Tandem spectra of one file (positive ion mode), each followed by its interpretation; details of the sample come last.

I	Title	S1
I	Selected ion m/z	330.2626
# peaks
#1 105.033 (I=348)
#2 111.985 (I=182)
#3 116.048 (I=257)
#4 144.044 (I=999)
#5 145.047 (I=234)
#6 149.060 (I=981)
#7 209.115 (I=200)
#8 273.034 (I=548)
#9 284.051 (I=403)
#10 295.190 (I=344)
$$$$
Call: Ion formula probably C18H36NO4+. A better scan would help confirm this. Eluted at 229 s.

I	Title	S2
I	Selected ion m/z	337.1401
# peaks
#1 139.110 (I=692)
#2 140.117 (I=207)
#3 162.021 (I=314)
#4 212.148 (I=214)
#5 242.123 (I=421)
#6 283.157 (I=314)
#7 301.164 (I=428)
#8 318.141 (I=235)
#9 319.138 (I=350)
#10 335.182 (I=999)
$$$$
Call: Ion formula C19H22NaO4+; adduct and structure open. This ion alone may not settle the call. Eluted at 189 s.

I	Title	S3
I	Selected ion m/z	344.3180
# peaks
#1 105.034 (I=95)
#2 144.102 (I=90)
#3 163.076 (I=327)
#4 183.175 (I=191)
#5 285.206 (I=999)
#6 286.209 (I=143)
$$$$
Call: Ion formula probably C20H42NO3+. A better scan would help confirm this. Eluted at 290 s.

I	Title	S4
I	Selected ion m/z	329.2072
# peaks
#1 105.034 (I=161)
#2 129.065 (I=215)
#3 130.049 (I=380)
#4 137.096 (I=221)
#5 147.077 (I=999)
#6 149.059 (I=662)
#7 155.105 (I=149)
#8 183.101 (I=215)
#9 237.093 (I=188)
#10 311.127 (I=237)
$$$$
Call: C16H29N2O5+; most likely C16H28N2O5 as [M+H]+. No structure assigned. A better scan would help confirm this. (p = 0.71). Eluted at 178 s.
Fragment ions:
  105.034 = C7H5O+
  129.065 = C5H9N2O2+
  130.049 = C5H8NO3+
  137.096 = C9H13O+
  147.077 = C5H11N2O3+
  149.059 = C9H9O2+
  155.105 = C9H15O2+
  183.101 = C10H15O3+

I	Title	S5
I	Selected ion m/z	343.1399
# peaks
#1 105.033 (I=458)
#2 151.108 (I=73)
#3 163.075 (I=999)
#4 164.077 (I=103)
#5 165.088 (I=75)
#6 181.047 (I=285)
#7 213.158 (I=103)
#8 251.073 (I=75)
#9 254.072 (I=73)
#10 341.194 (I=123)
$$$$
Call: Ion formula probably C17H19N4O4+. A better scan would help confirm this. (p = 0.78). Eluted at 162 s.
Fragment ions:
  105.033 = C7H5O+
  163.075 = C10H11O2+
  251.073 = C10H11N4O4+ (loss of C7H8)

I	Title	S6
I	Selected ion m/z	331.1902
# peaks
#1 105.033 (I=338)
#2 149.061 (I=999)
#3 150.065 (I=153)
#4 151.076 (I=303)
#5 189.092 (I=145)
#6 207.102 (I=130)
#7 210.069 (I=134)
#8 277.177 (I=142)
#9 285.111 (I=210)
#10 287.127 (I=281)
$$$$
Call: Ion formula probably C20H27O4+. (p = 0.77). Eluted at 200 s.
Fragment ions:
  105.033 = C7H5O+
  149.061 = C9H9O2+
  151.076 = C9H11O2+
  189.092 = C12H13O2+
  207.102 = C12H15O3+
  277.177 = C17H25O3+ (loss of C3H2O)
  287.127 = C17H19O4+ (loss of C3H8)

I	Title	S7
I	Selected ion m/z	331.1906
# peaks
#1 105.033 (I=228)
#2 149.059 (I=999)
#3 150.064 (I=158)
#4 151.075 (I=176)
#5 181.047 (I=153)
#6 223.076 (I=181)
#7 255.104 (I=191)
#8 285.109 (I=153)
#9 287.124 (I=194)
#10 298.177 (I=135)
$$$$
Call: Ion formula probably C20H27O4+. (p = 0.57). Eluted at 169 s.
Fragment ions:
  105.033 = C7H5O+
  149.059 = C9H9O2+
  151.075 = C9H11O2+
  181.047 = C9H9O4+
  287.124 = C17H19O4+ (loss of C3H8)

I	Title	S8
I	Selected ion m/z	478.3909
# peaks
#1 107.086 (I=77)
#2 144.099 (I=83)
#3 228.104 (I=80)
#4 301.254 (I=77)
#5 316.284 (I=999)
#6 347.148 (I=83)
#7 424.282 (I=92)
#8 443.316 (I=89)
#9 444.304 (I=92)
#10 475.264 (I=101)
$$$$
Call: Ion formula probably C29H52NO4+. A better scan would help confirm this. (p = 0.79). Eluted at 278 s.
Fragment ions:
  107.086 = C8H11+
  144.099 = C7H14NO2+
  301.254 = C21H33O+
  316.284 = C18H38NO3+

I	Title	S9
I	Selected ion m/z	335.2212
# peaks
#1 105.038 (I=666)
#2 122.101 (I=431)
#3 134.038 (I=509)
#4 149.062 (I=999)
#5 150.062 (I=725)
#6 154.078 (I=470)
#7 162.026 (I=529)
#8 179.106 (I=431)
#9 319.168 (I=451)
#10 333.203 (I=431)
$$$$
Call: Ion formula probably C18H32NaO4+. This ion alone may not settle the call. Eluted at 191 s.

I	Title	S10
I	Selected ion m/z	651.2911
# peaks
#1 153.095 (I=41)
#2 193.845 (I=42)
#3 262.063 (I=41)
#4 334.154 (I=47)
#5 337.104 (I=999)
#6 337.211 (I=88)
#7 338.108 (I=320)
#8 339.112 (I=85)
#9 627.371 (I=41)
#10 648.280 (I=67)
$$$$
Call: Ion formula probably C38H44NaO8+. This ion alone may not settle the call. (p = 0.52). Eluted at 372 s.

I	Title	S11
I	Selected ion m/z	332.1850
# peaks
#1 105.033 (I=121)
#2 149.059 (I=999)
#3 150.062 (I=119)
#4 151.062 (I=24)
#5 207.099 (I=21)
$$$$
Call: Ion formula probably C19H26NO4+. A better scan would help confirm this. (p = 0.72). Eluted at 52 s.
Fragment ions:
  105.033 = C7H5O+
  149.059 = C9H9O2+

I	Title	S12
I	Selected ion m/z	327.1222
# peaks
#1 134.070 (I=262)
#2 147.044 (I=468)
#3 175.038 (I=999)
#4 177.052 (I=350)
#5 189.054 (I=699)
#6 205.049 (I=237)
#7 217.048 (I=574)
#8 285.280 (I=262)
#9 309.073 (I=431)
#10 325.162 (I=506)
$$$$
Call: Ion formula probably C19H19O5+. Eluted at 154 s.

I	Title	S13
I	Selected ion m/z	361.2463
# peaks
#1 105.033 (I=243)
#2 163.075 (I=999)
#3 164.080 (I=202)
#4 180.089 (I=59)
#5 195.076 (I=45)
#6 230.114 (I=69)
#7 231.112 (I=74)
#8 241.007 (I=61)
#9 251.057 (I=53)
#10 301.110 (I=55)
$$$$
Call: Ion formula probably C21H33N2O3+. A better scan would help confirm this. (p = 0.73). Eluted at 87 s.
Fragment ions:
  105.033 = C7H5O+
  163.075 = C10H11O2+
  195.076 = C9H11N2O3+
  230.114 = C14H16NO2+
  231.112 = C13H15N2O2+

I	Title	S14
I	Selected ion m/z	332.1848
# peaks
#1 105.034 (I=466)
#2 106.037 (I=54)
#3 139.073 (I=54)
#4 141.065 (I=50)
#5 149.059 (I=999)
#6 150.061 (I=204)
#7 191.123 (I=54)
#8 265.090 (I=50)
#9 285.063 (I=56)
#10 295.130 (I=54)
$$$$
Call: Ion formula probably C19H26NO4+. A better scan would help confirm this. (p = 0.74). Eluted at 100 s.
Fragment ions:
  105.034 = C7H5O+
  149.059 = C9H9O2+

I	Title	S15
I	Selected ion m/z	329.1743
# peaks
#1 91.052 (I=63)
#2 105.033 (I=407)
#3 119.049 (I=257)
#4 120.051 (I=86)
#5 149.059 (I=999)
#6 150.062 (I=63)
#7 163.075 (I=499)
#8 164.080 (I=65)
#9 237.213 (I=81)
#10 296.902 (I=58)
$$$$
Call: Ion formula probably C20H25O4+. A better scan would help confirm this. (p = 0.85). Eluted at 343 s.
Fragment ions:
  91.052 = C7H7+
  105.033 = C7H5O+
  119.049 = C8H7O+
  149.059 = C9H9O2+
  163.075 = C10H11O2+

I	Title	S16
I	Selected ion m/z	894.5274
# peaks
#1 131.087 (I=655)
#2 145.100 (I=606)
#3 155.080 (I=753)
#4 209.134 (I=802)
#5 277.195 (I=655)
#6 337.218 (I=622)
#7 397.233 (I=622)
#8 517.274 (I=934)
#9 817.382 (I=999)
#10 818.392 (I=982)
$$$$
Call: Ion formula probably C47H76NO15+. (p = 0.57). Eluted at 346 s.
Fragment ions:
  145.100 = C11H13+
  277.195 = C21H25+
  397.233 = C25H33O4+
  517.274 = C29H41O8+
Ranked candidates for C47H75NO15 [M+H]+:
  CC1C=CC=CC=CC=CC=CC=CC=CC(OC2OC(C)C(O)C(N)C2O)CC2OC(O)(CC(O)C(O)CCC(O)CC(O)CC(O)CC(=O)OC(C)C(C)C1O)CC(O)C2C: 0.38
  none of these: 0.62

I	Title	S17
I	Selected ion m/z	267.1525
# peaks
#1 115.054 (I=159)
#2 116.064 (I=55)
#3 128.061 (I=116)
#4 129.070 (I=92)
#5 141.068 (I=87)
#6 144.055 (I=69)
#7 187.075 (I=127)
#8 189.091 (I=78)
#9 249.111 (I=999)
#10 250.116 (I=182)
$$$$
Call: Likely metal adduct ion. (p = 0.63). Eluted at 161 s.

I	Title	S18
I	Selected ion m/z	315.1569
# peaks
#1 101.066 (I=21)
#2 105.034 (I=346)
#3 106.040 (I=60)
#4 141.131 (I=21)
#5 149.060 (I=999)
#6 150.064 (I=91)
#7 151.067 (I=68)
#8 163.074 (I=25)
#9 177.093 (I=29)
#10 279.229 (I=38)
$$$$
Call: Ion formula probably C17H24NaO4+. (p = 0.54). Eluted at 321 s.
Fragment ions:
  105.034 = C7H5O+
  149.060 = C9H9O2+
Ranked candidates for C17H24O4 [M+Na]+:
  2-octanoyloxyethyl benzoate, CCCCCCCC(=O)OCCOC(=O)c1ccccc1: 0.19
  2-(2-ethylhexanoyloxy)ethyl benzoate, CCCCC(CC)C(=O)OCCOC(=O)c1ccccc1: 0.05
  none of these: 0.76

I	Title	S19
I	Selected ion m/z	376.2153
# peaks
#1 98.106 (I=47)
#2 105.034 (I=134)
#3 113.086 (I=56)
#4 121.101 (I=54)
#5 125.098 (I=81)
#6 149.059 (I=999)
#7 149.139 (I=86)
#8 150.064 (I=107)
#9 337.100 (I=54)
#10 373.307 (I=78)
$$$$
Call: Ion formula probably C21H30NO5+. A better scan would help confirm this. (p = 0.63). Eluted at 326 s.
Fragment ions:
  105.034 = C7H5O+
  121.101 = C9H13+
  149.059 = C9H9O2+

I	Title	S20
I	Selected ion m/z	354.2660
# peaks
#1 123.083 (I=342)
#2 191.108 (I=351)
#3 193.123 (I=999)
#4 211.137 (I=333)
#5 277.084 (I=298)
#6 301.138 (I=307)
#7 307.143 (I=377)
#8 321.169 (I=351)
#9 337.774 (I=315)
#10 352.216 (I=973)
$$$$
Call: Ion formula probably C20H36NO4+. Eluted at 201 s.

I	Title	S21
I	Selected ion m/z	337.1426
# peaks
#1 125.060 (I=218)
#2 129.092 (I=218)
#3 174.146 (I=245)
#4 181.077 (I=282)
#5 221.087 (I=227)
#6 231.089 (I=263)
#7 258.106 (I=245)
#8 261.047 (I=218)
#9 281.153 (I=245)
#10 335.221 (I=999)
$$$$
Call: Ion formula probably C19H22NaO4+. This ion alone may not settle the call. Eluted at 251 s.

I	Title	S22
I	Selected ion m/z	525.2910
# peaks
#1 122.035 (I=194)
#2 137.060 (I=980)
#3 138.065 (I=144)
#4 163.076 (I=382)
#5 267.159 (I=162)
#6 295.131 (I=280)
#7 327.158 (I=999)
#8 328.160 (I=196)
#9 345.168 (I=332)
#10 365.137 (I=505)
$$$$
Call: Ion formula probably C24H45O12+. This ion alone may not settle the call. Some main peaks are unassigned, so the spectrum may be mixed. Eluted at 176 s.

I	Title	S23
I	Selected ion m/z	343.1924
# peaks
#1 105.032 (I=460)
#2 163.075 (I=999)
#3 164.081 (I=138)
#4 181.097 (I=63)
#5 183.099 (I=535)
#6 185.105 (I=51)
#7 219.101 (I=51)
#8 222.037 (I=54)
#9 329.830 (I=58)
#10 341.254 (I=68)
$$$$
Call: Ion formula probably C21H27O4+. (p = 0.88). Eluted at 87 s.
Fragment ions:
  105.032 = C7H5O+
  163.075 = C10H11O2+
  183.099 = C10H15O3+
  219.101 = C13H15O3+

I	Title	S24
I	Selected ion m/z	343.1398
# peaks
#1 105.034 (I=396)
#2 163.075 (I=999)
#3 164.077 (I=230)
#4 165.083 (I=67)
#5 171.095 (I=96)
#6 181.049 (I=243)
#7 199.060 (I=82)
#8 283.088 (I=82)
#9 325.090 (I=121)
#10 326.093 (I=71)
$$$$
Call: Ion formula probably C16H23O8+. This ion alone may not settle the call. (p = 0.51). Eluted at 123 s.
Fragment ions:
  105.034 = C7H5O+
  163.075 = C10H11O2+
  181.049 = C9H9O4+
  199.060 = C9H11O5+

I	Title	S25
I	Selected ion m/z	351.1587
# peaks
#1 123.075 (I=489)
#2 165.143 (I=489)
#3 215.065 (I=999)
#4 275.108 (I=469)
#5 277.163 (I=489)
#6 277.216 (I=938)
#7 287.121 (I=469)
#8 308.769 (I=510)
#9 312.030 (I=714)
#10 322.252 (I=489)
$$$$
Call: Ion formula probably C20H24NaO4+. This ion alone may not settle the call. Eluted at 342 s.

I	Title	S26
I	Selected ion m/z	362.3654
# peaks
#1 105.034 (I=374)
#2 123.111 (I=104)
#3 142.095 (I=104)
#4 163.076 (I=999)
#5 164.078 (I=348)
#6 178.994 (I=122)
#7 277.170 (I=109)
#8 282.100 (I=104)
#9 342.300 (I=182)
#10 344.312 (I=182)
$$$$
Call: Ion formula probably C21H48NO3+. This ion alone may not settle the call. Eluted at 314 s.

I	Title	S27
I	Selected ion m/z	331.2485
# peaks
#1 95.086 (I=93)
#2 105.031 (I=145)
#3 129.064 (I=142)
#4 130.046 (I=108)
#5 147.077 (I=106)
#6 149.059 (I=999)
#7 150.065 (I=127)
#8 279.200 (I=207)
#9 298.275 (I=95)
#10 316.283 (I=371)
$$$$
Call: Ion formula probably C18H35O5+. A better scan would help confirm this. Some main peaks are unassigned, so the spectrum may be mixed. Eluted at 282 s.

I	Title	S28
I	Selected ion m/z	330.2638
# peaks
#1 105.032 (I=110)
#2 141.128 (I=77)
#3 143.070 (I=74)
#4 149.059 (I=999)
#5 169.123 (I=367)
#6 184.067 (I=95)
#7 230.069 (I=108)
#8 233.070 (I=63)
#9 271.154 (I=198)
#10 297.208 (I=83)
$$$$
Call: Ion formula probably C18H36NO4+. (p = 0.79). Eluted at 195 s.
Fragment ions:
  105.032 = C7H5O+
  141.128 = C9H17O+
  143.070 = C7H11O3+
  149.059 = C9H9O2+
  169.123 = C10H17O2+

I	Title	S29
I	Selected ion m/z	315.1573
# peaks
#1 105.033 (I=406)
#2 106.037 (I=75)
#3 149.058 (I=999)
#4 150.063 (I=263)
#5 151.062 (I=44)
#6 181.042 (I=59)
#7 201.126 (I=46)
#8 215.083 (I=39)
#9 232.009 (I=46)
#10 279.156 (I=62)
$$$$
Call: Ion formula probably C17H24NaO4+. (p = 0.54). Eluted at 49 s.
Fragment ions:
  105.033 = C7H5O+
  149.058 = C9H9O2+
Ranked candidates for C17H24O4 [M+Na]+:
  2-octanoyloxyethyl benzoate, CCCCCCCC(=O)OCCOC(=O)c1ccccc1: 0.19
  2-(2-ethylhexanoyloxy)ethyl benzoate, CCCCC(CC)C(=O)OCCOC(=O)c1ccccc1: 0.05
  none of these: 0.76

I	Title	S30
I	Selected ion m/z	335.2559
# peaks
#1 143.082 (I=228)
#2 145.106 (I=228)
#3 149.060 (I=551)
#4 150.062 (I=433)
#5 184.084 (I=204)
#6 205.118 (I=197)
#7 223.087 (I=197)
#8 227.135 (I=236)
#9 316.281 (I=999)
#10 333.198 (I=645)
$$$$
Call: Ion formula probably C19H36NaO3+. This ion alone may not settle the call. Some main peaks are unassigned, so the spectrum may be mixed. Eluted at 291 s.

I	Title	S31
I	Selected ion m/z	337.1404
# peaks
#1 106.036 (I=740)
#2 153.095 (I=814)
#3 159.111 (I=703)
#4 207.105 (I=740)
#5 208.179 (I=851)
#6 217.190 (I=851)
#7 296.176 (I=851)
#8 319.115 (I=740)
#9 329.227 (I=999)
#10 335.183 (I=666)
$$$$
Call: Ion formula probably C19H22NaO4+. This ion alone may not settle the call. Eluted at 411 s.

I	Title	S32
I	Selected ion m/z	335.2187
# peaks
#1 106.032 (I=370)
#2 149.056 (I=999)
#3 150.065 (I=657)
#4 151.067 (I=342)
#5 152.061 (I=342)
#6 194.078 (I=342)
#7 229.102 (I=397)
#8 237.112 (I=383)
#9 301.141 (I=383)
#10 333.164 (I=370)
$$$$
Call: Ion formula probably C20H31O4+. A better scan would help confirm this. Eluted at 228 s.

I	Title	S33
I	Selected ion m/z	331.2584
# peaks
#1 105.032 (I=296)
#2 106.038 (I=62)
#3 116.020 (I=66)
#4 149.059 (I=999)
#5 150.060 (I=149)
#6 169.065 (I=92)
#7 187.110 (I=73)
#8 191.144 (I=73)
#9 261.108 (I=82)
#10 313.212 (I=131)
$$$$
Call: Ion formula probably C20H36NaO2+. This ion alone may not settle the call. Eluted at 238 s.

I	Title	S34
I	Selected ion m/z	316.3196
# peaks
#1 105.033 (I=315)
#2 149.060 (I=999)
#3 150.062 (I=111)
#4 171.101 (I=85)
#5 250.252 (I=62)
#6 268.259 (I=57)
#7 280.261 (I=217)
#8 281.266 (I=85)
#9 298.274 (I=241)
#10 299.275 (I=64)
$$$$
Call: Ion formula probably C19H42NO2+. A better scan would help confirm this. Eluted at 297 s.

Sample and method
Sample origin: Homo sapiens
Mass spectrometer: maXis
Run details: material: skin swab
Title: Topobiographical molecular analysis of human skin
